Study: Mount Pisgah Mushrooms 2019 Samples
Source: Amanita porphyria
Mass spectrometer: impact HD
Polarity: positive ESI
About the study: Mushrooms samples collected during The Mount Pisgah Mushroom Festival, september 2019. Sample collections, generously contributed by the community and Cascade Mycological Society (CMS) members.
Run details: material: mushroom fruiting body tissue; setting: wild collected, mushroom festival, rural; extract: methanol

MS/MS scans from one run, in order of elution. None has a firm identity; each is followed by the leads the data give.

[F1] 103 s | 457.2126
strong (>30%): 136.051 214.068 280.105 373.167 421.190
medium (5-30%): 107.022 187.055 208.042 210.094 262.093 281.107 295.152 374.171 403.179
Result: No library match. Candidate ion formulas, none certain: C20H33N4O6S+ 0.10. Mass differences fit 2 H2O to 421.190, 3 H2O to 403.179.

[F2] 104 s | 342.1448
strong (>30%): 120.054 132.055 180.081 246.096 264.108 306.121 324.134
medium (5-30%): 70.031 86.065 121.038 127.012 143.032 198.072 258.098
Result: Likely calcium adduct ion: CaC12H27N2O5Na+. (p = 0.51)

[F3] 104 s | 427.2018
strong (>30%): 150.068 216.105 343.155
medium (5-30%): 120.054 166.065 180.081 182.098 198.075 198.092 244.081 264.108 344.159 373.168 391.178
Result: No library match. No confident formula. Mass differences fit 2 H2O to 391.178, 3 H2O to 373.168.

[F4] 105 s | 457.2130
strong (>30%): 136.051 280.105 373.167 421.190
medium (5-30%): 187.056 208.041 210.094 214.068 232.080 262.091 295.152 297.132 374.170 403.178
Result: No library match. Candidate ion formulas, none certain: C20H33N4O6S+ 0.11. Mass differences fit 2 H2O to 421.190.

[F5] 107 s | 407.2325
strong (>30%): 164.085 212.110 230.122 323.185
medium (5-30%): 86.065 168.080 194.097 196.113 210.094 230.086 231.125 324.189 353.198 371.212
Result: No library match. No confident formula. Mass differences fit 2 H2O to 371.212, 3 H2O to 353.198.

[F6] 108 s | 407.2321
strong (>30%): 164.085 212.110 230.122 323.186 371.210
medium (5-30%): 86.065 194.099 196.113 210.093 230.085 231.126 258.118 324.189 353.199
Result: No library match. Candidate ion formulas, none certain: C17H35N4O5S+ 0.08. Mass differences fit 2 H2O to 371.210, 3 H2O to 353.199.

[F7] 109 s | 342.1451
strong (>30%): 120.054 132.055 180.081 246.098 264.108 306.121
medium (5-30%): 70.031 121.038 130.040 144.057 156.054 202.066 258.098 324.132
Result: Likely calcium adduct ion: CaC12H27N2O5Na+. (p = 0.51)

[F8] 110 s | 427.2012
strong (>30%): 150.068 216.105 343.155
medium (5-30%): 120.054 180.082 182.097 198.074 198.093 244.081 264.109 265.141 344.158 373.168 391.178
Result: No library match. No confident formula. Mass differences fit 2 H2O to 391.178, 3 H2O to 373.168.

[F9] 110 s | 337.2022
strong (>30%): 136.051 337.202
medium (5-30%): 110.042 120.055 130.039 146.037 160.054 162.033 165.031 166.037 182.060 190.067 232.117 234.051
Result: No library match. No confident formula. Low-mass fragments fit 130.039 C7H4N3+.

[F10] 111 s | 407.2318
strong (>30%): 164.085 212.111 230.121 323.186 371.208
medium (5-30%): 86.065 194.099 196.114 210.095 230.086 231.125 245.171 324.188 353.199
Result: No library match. No confident formula. Mass differences fit 3 H2O to 353.199.

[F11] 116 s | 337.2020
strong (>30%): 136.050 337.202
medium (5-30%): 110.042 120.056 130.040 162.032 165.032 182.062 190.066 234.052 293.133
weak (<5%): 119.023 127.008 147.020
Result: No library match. No confident formula. Low-mass fragments fit 130.040 C7H4N3+, 120.056 C6H6N3+.

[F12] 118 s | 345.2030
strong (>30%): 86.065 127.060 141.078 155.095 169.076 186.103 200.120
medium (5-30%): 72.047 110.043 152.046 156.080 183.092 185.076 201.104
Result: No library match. No confident formula. Low-mass fragments fit 156.080 C11H10N+.

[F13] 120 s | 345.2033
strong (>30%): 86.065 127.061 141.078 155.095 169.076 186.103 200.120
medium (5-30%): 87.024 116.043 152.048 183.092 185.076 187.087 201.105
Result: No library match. No confident formula.

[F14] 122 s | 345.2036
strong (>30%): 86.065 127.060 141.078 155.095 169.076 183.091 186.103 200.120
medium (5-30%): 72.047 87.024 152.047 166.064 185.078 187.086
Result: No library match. No confident formula.

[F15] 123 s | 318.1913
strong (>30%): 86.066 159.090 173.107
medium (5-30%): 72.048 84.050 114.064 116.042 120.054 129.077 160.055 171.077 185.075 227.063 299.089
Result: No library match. No confident formula. Low-mass fragments fit 173.107 C11H13N2+.

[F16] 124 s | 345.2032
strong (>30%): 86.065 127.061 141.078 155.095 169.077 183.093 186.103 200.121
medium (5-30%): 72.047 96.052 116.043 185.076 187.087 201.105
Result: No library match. No confident formula.

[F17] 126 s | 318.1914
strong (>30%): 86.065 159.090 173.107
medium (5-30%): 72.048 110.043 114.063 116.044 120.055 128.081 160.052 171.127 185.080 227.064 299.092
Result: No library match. No confident formula. Low-mass fragments fit 173.107 C11H13N2+, 128.081 C5H10N3O+, 120.055 C6H6N3+.

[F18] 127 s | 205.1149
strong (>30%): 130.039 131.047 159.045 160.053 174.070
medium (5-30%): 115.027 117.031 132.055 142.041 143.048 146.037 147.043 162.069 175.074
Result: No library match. No confident formula.

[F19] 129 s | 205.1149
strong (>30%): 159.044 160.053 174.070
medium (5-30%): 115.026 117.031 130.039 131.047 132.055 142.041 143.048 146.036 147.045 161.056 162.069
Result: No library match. No confident formula.

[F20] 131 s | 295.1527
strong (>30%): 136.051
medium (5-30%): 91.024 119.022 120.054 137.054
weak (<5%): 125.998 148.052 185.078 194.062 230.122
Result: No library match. No confident formula.

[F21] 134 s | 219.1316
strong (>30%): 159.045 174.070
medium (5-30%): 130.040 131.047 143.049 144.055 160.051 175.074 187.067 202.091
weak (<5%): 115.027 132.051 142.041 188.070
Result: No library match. No confident formula.

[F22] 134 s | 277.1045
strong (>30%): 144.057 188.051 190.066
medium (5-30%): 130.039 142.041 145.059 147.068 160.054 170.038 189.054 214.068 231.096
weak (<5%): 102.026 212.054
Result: Likely calcium adduct ion: CaC13H21N2S+. (p = 0.52)

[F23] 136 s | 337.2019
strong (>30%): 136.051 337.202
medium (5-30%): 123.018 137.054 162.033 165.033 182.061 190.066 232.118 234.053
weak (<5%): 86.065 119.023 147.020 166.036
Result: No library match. No confident formula. Low-mass fragments fit 123.018 C5H3N2O2+.

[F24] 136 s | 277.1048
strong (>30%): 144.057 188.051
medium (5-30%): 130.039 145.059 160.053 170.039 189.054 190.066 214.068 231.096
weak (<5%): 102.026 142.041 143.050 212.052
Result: Likely calcium adduct ion: CaC13H21N2S+. (p = 0.52)

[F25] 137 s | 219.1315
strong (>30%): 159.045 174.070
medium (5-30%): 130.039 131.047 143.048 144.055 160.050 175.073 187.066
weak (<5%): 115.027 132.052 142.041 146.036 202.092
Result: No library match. No confident formula.

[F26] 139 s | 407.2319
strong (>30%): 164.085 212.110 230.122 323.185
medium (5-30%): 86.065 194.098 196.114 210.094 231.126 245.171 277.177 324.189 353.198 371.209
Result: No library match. No confident formula. Mass differences fit 2 H2O to 371.209, 3 H2O to 353.198.

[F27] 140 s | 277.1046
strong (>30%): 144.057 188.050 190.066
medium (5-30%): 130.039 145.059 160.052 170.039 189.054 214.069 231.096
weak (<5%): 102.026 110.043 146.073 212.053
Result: Likely calcium adduct ion: CaC13H21N2S+. (p = 0.52)

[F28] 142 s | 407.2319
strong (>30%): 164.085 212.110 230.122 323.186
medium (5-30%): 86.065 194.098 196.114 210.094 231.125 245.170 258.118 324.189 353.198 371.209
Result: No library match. No confident formula. Mass differences fit 2 H2O to 371.209.

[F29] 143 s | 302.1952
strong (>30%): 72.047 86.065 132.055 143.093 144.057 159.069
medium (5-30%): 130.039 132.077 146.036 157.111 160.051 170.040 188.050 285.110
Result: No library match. No confident formula. Low-mass fragments fit 132.055 C7H6N3+, 130.039 C7H4N3+.
